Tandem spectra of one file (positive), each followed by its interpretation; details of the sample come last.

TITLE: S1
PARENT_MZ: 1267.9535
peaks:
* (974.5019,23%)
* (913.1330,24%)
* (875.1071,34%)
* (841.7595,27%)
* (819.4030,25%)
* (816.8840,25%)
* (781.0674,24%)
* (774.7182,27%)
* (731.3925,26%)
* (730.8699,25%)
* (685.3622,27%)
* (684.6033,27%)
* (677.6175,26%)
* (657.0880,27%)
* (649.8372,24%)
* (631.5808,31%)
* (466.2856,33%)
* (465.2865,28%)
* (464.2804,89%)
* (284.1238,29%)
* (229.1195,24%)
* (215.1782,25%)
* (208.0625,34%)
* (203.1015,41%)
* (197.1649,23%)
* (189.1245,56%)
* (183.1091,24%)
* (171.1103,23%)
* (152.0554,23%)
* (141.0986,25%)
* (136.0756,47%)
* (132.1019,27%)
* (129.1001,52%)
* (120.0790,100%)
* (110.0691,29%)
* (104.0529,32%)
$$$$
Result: Small ions: 136.0756 C8H10NO+, 132.1019 C6H14NO2+. RT 410 s.

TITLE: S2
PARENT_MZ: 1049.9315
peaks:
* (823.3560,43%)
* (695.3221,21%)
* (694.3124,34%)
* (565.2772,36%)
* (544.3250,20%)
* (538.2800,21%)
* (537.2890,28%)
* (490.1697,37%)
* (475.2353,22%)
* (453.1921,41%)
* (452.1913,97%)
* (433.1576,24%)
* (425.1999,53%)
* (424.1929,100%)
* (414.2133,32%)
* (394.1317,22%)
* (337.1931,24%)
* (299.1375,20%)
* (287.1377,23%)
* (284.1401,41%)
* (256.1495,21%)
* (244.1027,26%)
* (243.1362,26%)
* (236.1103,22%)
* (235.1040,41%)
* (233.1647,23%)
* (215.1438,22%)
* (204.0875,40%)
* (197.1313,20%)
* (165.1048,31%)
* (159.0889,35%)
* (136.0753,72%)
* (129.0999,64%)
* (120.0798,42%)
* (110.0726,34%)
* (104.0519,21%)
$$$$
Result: Small ions: 136.0753 C8H10NO+, 120.0798 C8H10N+. RT 389 s.

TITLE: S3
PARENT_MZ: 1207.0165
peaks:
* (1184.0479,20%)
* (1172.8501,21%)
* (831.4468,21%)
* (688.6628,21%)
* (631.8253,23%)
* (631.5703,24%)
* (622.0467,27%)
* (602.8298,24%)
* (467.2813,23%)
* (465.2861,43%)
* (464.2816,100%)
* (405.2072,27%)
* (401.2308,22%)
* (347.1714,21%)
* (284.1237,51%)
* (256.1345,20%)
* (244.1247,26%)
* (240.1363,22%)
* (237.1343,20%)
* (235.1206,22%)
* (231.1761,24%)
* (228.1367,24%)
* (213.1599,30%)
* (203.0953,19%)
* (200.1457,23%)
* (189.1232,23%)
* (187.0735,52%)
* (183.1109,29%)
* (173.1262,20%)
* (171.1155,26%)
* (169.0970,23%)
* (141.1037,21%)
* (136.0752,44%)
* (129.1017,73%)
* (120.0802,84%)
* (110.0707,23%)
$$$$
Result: Small ions: 171.1155 C13H15+, 120.0802 C8H10N+, 110.0707 C5H8N3+. RT 409 s.

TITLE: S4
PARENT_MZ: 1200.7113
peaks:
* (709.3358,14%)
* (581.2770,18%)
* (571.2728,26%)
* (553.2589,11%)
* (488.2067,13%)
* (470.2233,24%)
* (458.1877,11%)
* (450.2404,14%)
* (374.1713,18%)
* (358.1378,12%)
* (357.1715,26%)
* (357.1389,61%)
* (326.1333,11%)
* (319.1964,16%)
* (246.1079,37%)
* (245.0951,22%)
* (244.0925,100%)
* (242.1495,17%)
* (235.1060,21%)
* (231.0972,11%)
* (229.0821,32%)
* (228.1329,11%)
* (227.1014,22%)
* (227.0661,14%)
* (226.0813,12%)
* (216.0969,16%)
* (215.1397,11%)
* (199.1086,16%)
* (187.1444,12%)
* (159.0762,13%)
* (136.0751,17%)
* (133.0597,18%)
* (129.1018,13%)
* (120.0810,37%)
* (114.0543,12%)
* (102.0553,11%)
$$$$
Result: Small ions: 120.0810 C8H10N+, 114.0543 C5H8NO2+, 102.0553 C4H8NO2+. RT 419 s.

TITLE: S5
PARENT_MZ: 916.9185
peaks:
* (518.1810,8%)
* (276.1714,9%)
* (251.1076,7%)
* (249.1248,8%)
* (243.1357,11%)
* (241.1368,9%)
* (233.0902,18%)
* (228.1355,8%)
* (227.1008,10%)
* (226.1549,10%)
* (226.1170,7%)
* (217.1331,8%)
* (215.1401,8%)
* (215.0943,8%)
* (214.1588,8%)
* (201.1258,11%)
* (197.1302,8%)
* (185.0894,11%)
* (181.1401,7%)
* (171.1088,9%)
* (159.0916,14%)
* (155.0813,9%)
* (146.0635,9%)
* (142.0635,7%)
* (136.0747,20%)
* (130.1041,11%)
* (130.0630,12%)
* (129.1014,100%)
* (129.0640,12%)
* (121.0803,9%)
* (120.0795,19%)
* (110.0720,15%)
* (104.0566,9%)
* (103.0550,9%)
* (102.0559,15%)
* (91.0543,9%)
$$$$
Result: Small ions: 120.0795 C8H10N+, 91.0543 C7H7+. RT 391 s.

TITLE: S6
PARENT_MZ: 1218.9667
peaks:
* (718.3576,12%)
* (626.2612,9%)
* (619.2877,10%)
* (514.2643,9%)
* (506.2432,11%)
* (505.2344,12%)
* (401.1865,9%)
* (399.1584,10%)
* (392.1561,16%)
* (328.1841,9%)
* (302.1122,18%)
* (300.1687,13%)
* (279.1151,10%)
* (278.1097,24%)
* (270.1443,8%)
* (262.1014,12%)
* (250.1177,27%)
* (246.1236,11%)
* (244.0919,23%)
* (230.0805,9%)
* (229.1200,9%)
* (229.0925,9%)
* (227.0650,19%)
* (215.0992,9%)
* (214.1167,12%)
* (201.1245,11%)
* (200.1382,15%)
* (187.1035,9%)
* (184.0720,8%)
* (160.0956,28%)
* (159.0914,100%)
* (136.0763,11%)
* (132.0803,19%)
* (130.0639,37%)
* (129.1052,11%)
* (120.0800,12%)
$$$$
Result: Small ions: 159.0914 C10H11N2+, 132.0803 C9H10N+, 130.0639 C9H8N+, 120.0800 C8H10N+. RT 378 s.

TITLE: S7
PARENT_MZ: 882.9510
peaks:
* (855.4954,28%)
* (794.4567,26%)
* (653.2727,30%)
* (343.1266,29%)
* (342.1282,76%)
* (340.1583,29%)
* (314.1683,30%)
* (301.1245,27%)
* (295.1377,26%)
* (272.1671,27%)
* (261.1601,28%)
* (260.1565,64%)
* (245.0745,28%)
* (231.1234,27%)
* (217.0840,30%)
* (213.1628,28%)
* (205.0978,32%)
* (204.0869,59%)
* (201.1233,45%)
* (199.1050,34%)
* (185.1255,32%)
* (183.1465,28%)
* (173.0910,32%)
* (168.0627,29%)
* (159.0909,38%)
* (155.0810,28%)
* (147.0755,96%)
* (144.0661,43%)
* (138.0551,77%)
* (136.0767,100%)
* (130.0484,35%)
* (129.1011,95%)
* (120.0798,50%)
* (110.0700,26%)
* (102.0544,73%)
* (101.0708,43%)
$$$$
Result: Small ions: 173.0910 C7H13N2O3+, 159.0909 C10H11N2+, 155.0810 C7H11N2O2+, 147.0755 C5H11N2O3+, 138.0551 C7H8NO2+, 120.0798 C8H10N+, 110.0700 C5H8N3+, 102.0544 C4H8NO2+, 101.0708 C4H9N2O+. RT 369 s.

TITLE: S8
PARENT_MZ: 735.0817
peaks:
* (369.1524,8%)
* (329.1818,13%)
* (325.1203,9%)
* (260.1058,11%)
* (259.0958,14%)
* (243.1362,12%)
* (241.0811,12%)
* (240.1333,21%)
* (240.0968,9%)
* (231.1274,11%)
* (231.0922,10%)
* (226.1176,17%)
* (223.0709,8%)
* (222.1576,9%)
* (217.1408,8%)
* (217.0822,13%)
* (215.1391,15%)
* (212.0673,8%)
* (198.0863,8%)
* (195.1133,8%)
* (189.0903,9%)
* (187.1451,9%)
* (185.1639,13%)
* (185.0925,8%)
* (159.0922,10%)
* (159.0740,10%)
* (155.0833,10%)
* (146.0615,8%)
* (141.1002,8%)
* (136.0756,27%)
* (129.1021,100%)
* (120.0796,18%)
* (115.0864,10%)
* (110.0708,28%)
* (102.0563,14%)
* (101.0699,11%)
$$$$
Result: Small ions: 136.0756 C8H10NO+, 120.0796 C8H10N+, 115.0864 C5H11N2O+, 101.0699 C4H9N2O+. RT 394 s.

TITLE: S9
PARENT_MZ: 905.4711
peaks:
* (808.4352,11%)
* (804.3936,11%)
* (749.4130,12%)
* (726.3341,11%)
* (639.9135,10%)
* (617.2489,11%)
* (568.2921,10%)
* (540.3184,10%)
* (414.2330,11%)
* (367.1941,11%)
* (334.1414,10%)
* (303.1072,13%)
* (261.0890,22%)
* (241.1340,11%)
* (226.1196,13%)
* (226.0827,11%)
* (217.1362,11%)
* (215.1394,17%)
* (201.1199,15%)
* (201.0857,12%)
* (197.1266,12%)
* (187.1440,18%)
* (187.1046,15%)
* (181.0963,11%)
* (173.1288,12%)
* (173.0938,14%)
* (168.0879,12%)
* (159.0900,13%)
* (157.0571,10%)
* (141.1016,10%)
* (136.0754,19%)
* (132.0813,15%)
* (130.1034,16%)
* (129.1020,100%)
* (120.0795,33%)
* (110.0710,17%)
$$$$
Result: Small ions: 136.0754 C8H10NO+, 120.0795 C8H10N+. RT 387 s.

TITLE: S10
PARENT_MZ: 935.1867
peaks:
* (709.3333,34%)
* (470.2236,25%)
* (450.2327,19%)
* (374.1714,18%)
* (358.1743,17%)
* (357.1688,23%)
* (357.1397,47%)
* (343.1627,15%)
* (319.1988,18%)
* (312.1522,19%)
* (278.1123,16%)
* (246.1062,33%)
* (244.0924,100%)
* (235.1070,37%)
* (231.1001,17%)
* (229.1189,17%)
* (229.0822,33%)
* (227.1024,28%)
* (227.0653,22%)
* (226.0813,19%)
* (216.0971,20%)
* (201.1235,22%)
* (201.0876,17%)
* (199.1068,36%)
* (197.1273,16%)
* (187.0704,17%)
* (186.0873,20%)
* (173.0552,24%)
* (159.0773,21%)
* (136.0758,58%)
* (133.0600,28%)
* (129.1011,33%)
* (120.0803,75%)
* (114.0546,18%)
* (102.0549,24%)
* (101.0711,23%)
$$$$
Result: Small ions: 136.0758 C8H10NO+, 120.0803 C8H10N+, 114.0546 C5H8NO2+, 102.0549 C4H8NO2+, 101.0711 C4H9N2O+. RT 418 s.

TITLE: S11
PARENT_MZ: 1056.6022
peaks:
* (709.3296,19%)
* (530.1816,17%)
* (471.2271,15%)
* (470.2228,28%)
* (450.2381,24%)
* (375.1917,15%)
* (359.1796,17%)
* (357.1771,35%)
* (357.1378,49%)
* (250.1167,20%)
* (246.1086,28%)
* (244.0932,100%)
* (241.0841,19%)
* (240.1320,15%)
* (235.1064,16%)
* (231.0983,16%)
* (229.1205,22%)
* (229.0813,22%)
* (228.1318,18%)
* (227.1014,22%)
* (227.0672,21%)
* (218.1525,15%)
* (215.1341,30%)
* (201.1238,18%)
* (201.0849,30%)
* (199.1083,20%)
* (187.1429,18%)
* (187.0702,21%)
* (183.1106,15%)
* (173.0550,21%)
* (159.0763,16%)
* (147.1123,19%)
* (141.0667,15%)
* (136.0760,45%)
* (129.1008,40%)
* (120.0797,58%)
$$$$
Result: Small ions: 173.0550 C6H9N2O4+, 147.1123 C6H15N2O2+, 136.0760 C8H10NO+, 120.0797 C8H10N+. RT 418 s.

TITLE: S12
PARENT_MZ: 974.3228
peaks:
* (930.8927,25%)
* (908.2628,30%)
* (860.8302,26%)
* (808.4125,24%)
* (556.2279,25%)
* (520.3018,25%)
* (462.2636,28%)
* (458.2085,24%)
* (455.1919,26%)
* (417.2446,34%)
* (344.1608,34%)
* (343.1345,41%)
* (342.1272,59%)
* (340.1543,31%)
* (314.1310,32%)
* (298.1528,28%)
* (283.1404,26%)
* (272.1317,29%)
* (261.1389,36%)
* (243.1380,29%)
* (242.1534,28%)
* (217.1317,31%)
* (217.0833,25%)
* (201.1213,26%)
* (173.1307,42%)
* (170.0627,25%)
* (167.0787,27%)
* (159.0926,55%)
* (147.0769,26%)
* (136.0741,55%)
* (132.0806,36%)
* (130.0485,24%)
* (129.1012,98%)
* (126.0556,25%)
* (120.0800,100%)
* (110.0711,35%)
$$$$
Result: Small ions: 132.0806 C9H10N+, 130.0485 C5H8NO3+, 120.0800 C8H10N+. RT 366 s.

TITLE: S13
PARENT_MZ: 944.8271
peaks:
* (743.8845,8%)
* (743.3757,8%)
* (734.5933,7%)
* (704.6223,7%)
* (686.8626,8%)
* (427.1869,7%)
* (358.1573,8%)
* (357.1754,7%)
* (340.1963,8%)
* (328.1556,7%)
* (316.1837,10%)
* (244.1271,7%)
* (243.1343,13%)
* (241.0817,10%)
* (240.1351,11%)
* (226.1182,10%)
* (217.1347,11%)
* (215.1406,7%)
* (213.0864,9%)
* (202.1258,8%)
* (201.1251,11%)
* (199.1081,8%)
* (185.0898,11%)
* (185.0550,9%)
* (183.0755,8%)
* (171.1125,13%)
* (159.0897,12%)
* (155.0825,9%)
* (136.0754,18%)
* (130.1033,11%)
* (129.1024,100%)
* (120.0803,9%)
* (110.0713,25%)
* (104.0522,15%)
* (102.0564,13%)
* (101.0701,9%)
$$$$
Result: Small ions: 136.0754 C8H10NO+, 120.0803 C8H10N+, 101.0701 C4H9N2O+. RT 394 s.

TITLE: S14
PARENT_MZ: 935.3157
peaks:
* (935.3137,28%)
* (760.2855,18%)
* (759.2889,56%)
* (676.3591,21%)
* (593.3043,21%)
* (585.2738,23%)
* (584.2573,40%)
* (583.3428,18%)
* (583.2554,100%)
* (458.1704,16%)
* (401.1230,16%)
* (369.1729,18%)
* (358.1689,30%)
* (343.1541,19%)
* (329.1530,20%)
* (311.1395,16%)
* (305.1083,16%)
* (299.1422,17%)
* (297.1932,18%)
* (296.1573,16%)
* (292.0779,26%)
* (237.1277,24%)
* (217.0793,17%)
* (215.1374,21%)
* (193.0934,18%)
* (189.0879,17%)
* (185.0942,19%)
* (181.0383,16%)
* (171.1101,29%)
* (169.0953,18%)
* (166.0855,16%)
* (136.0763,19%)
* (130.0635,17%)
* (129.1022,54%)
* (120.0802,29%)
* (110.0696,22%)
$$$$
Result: Small ions: 120.0802 C8H10N+. RT 344 s.

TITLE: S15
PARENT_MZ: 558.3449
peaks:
* (522.3239,15%) = C29H48NO5S+ (loss of 2 H2O)
* (506.3159,15%)
* (505.3162,28%)
* (504.3144,100%) = C29H46NO4S+ (loss of 3 H2O)
* (396.2184,16%) = C21H34NO4S+
* (380.3041,13%)
* (379.3022,49%)
* (376.8744,9%)
* (351.3025,9%) = C26H39+
* (307.2505,9%)
* (304.1574,9%) = C14H26NO4S+
* (269.1906,11%) = C19H25O+
* (255.2083,11%) = C19H27+
* (254.1999,9%)
* (253.1948,26%) = C19H25+
* (251.1785,13%) = C19H23+
* (250.1090,17%) = C10H20NO4S+
* (241.1936,20%) = C18H25+
* (227.1793,19%) = C17H23+
* (213.1618,15%) = C16H21+
* (201.1661,12%) = C12H25S+
* (185.1392,16%)
* (184.1300,10%)
* (183.1199,9%) = C11H19S+
* (173.1309,11%) = C13H17+
* (172.1166,13%)
* (171.1168,10%) = C13H15+
* (161.1336,17%)
* (159.1165,18%) = C12H15+
* (158.9584,9%) = CH3O7S+
* (155.0927,15%)
* (147.1183,13%)
* (145.0996,36%)
* (133.1002,13%) = C10H13+
* (126.0220,29%) = C2H8NO3S+
* (119.0848,14%) = C9H11+
$$$$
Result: Tentatively CC(CCCC(C)C1CCC2C3C(O)CC4CC(O)CCC4(C)C3CC(O)C12C)C(=O)NCCS(=O)(=O)O or a related isomer (C29H51NO7S, [M+H]+). Class: Steroids and steroid derivatives. (p = 0.50). RT 417 s.
Possible structures for C29H51NO7S [M+H]+ (probability): CC(CCCC(C)C1CCC2C3C(O)CC4CC(O)CCC4(C)C3CC(O)C12C)C(=O)NCCS(=O)(=O)O 40%; CC(CCCC(C)C1CCC2C3C(O)CC4CC(O)CC(O)C4(C)C3CCC12C)C(=O)NCCS(=O)(=O)O 6%; something else 54%

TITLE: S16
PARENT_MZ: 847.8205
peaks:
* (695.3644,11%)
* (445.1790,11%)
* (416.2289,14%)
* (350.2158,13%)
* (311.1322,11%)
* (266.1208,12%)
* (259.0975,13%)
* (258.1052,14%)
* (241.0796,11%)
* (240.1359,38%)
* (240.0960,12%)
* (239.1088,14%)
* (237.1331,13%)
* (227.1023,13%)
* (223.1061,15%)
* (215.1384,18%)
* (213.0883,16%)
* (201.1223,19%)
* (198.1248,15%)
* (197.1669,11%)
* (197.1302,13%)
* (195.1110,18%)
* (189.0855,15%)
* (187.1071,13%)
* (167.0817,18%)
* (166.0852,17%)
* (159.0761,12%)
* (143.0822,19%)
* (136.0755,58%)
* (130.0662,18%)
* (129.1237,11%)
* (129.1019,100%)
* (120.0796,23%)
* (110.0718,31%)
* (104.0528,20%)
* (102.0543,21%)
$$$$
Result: Small ions: 136.0755 C8H10NO+, 120.0796 C8H10N+, 102.0543 C4H8NO2+. RT 395 s.

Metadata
Species: Homo sapiens
Mass spectrometer: maXis
Material: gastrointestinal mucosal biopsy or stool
Method: aqueous extract, maXis
Data set: Human dataset
